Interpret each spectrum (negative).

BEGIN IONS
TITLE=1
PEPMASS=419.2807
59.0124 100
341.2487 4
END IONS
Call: Likely formula C25H40O5 ([M-H]-, ion C25H39O5-). CE 27.5.

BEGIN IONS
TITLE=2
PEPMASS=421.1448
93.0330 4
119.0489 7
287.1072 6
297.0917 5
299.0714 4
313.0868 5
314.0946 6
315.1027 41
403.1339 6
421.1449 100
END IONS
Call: Best ion formula, uncertain: C28H21O4-. Confidence 0.87. CE 27.5.
Peak formulas, by exact mass: 299.0714 C20H11O3-; 315.1027 C21H15O3-; 403.1339 C28H19O3- (loss of H2O); 421.1449 C28H21O4- precursor

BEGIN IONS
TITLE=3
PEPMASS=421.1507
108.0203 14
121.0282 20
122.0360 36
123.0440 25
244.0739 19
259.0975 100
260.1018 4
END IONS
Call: Neutral losses: C6H10O5 to 259.0975. Low-mass fragments fit 122.0360 C5H4N3O-, 108.0203 C4H2N3O-. No confident formula. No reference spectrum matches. CE 27.5.

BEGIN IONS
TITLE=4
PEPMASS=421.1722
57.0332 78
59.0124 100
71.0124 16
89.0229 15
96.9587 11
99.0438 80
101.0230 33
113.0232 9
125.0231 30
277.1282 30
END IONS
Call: Best ion formula, uncertain: C18H29O11-. The call may need more than this one scan. CE 27.5.

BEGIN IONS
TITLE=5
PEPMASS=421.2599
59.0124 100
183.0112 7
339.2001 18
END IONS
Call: Likely formula C24H38O6 ([M-H]-, ion C24H37O6-). CE 27.5.

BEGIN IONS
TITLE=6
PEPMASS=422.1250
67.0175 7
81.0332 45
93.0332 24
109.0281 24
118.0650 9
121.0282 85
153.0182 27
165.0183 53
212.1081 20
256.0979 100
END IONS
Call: No confident formula. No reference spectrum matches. CE 27.5.

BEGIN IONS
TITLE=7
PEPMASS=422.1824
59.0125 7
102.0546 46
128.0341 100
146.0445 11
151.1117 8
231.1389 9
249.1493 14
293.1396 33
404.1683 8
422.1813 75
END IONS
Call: Best ion formula, uncertain: C21H28NO8-. CE 27.5.

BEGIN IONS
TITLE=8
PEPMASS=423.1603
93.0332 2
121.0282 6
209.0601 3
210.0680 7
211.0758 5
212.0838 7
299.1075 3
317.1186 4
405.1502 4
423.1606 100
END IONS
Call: Composition C28H23O4-; not identified further. CE 27.5.

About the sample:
Source given for the study: Marchantia polymorpha
MS platform: Q Exactive
Dataset: Reference metabolome of Marchantia polymorpha, several tissues, redundant spectra removed
